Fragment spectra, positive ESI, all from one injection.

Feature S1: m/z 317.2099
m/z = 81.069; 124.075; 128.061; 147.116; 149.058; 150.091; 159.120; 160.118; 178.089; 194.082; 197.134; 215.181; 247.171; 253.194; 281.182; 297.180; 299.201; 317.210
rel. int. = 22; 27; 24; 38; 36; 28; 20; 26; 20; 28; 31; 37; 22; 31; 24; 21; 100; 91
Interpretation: Ion C20H29O3+, likely [M+H]+ of C20H28O3; structure open. Much of the strong signal is not assigned to this ion. tR 3.4 min.

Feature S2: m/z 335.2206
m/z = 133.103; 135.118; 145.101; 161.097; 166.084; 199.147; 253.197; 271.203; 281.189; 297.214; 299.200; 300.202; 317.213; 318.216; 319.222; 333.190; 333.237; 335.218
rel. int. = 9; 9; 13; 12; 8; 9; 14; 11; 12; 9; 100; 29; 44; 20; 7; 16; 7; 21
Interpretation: Ion C20H31O4+, likely [M+H]+ of C20H30O4; structure open. tR 3.3 min.

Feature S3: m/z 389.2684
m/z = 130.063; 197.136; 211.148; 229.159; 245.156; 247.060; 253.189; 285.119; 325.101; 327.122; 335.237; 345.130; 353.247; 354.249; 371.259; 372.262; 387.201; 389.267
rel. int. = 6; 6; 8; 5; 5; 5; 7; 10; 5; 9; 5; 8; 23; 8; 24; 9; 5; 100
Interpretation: Ion C24H37O4+, likely [M+H]+ of C24H36O4; structure open. tR 3.4 min.

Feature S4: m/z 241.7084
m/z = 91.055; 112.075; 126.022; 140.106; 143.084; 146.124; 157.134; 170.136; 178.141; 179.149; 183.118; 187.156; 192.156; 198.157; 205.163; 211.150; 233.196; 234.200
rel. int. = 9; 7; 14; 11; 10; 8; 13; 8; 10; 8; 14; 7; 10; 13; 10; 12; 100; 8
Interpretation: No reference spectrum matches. Formula: undetermined. tR 3.5 min.

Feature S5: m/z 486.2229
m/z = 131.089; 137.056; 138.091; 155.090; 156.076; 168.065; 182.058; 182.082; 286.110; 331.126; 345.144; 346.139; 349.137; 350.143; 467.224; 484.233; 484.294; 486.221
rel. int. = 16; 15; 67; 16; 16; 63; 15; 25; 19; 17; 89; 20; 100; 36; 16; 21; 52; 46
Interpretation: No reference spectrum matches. Formula: undetermined. Small ions: 168.065 C8H10NO3+, 138.091 C8H12NO+. tR 3.3 min.

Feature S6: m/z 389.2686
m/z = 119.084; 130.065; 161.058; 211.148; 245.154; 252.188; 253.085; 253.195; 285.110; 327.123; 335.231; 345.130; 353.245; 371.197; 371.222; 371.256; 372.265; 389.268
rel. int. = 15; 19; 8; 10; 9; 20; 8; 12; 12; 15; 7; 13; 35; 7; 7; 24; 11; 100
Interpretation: Best ion formula, uncertain: C24H37O4+. tR 3.4 min.

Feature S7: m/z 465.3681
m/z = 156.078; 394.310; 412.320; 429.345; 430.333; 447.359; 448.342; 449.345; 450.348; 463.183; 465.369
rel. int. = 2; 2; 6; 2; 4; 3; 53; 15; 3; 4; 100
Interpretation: Ion C27H49N2O4+, likely [M+H]+ of C27H48N2O4; structure open. Confidence 0.74. tR 3.4 min.
Peaks:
  412.320 = C27H42NO2+ (2 H2O + NH3 lost)
  448.342 = C27H46NO4+ (NH3 lost)
  465.369 = precursor
Structure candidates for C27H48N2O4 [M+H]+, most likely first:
  CC(CCC(=O)NCCCN)C1CCC2C3C(O)C(O)C4CC(O)CCC4(C)C3CCC12C (in silico), p=15%
  CC(CCC(=O)NCCCN)C1C(O)CC2C3C(O)CC4CC(O)CCC4(C)C3CCC21C (in silico), p=4%
  something else, p=81%

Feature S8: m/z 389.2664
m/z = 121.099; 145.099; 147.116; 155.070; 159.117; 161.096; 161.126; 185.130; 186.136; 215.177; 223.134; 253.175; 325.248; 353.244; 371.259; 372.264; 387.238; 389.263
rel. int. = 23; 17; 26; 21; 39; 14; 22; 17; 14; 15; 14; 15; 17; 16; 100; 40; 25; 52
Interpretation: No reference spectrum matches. Formula: undetermined. Neutral losses: 2 H2O to 353.244. Small ions: 155.070 C8H11O3+, 147.116 C11H15+. tR 3.8 min.

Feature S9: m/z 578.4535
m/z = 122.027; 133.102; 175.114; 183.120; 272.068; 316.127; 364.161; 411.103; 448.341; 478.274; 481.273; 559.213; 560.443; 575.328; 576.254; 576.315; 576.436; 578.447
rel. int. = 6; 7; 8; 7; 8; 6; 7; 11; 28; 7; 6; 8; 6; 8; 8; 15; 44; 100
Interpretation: Best ion formula, uncertain: C33H60N3O5+. This scan alone may not settle the call. tR 3.7 min.

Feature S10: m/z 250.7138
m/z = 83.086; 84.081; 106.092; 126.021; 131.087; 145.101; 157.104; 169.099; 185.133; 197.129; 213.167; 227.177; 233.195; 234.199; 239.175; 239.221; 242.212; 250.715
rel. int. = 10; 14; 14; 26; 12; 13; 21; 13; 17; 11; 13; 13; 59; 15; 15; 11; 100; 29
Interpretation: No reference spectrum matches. Formula: undetermined. tR 3.6 min.

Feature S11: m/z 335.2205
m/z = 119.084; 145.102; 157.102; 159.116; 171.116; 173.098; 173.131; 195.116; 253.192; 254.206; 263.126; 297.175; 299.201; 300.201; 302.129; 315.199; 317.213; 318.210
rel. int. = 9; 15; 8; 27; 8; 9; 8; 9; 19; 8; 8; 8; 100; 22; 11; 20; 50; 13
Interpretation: Composition C20H31O4+; not identified further. tR 3.4 min.

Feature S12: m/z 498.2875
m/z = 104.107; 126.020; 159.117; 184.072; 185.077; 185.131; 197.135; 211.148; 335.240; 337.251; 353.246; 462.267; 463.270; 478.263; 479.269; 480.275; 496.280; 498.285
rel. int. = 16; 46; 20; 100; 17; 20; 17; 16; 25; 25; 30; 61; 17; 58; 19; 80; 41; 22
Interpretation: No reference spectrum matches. Formula: undetermined. Neutral losses: H2O to 480.275. Small ions: 104.107 C5H14NO+. Possible markers: 104.107 (choline). tR 3.4 min.

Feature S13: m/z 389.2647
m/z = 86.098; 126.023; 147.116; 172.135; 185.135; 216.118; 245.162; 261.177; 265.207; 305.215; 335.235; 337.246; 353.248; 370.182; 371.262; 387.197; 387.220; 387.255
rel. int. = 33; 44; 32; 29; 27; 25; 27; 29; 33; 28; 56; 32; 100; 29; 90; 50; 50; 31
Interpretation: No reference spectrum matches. Formula: undetermined. Small ions: 147.116 C11H15+. tR 3.7 min.

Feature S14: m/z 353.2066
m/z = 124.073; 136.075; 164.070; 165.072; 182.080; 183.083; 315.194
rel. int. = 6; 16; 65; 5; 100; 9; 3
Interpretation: Best ion formula, uncertain: C18H29N2O5+. Confidence 0.71. tR 3.4 min.
Peaks:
  136.075 = C8H10NO+
  164.070 = C9H10NO2+ (C9H19NO3 lost)
  182.080 = C9H12NO3+ (C9H17NO2 lost)

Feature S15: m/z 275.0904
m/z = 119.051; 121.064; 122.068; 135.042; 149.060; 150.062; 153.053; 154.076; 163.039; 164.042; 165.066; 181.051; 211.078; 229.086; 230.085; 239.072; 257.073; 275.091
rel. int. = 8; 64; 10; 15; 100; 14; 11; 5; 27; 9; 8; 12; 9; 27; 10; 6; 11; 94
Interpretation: Ion C15H15O5+, likely [M+H]+ of C15H14O5; structure open. This scan alone may not settle the call. Confidence 0.78. tR 3.6 min.
Peaks:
  121.064 = C8H9O+ (C7H6O4 lost)
  149.060 = C9H9O2+ (C6H6O3 lost)
  153.053 = C8H9O3+ (C7H6O2 lost)
  275.091 = precursor

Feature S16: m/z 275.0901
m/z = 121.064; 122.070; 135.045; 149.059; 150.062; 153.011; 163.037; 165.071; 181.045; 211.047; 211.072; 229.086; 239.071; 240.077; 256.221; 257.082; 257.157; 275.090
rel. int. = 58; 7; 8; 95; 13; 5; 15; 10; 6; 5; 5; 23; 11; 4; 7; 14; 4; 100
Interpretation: Ion C15H15O5+, likely [M+H]+ of C15H14O5; structure open. This scan alone may not settle the call. Confidence 0.77. tR 3.7 min.
Peaks:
  121.064 = C8H9O+ (C7H6O4 lost)
  149.059 = C9H9O2+ (C6H6O3 lost)
  275.090 = precursor

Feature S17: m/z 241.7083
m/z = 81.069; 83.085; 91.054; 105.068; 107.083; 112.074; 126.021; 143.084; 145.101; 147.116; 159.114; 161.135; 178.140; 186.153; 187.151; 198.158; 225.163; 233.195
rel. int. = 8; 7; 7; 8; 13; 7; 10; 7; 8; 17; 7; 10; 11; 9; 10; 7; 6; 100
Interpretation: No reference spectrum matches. Formula: undetermined. tR 3.5 min.

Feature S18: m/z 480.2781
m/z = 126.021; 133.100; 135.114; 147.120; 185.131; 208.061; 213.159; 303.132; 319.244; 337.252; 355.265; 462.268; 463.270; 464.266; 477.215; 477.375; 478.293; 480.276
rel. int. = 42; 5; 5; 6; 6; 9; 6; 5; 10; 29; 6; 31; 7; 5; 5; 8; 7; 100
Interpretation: Best ion formula, uncertain: C26H42NO5S+. Confidence 0.81. tR 3.6 min.
Peaks:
  126.021 = C2H8NO3S+
  133.100 = C10H13+
  147.120 = C8H19S+
  185.131 = C14H17+
  319.244 = C21H35S+ (C5H7NO5 lost)
  337.252 = C24H33O+ (C2H9NO4S lost)
  355.265 = C21H39O2S+ (C5H3NO3 lost)
  480.276 = precursor

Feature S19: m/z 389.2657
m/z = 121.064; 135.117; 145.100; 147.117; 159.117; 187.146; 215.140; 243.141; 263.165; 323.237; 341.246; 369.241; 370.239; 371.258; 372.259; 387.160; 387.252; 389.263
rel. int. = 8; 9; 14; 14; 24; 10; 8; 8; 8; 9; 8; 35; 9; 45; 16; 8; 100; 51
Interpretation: Best ion formula, uncertain: C22H38NaO4+. tR 3.8 min.

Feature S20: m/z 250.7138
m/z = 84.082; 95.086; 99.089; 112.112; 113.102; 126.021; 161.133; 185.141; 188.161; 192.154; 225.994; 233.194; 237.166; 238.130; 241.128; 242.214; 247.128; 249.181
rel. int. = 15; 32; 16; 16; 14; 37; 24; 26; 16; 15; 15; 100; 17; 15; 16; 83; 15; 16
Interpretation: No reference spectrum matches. Formula: undetermined. tR 3.6 min.

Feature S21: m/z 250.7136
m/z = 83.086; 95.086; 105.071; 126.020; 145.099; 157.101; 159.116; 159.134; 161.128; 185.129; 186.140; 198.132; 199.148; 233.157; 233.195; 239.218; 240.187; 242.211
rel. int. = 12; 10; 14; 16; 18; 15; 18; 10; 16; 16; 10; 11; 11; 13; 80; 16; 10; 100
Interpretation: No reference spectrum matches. Formula: undetermined. tR 3.5 min.

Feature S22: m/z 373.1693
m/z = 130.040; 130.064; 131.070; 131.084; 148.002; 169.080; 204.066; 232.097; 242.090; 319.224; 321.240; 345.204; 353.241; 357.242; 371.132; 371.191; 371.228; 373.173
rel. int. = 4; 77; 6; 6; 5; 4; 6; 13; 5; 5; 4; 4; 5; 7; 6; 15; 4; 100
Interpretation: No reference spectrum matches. Formula: undetermined. Small ions: 131.084 C10H11+, 130.064 C9H8N+. Possible markers: 130.064 (indole methylene). tR 3.4 min.

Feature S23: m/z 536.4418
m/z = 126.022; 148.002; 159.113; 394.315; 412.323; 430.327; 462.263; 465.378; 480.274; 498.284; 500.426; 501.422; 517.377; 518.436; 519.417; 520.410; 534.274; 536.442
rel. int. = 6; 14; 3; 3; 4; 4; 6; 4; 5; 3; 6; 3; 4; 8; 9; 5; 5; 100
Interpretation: Best ion formula, uncertain: C31H58N3O4+. tR 3.6 min.

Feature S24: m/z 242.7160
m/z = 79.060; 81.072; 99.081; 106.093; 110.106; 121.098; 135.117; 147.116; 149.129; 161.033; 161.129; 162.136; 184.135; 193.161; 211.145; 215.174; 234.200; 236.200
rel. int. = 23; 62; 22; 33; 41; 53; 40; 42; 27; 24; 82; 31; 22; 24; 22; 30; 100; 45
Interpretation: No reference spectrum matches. Formula: undetermined. tR 3.5 min.

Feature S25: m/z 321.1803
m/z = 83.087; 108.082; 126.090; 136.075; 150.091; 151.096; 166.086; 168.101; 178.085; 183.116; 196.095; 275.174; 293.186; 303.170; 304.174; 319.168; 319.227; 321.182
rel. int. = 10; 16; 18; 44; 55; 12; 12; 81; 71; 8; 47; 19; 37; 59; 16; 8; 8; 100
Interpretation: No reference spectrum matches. Formula: undetermined. Neutral losses: H2O to 303.170, CH2O2 to 275.174. Small ions: 166.086 C9H12NO2+, 150.091 C9H12NO+, 136.075 C8H10NO+. Possible markers: 136.075 (tyrosine immonium). tR 3.4 min.

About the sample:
Species: Mus musculus
Instrument: maXis
Run details: material: feces; treatment: poly I:C, no Streptococcus
Title: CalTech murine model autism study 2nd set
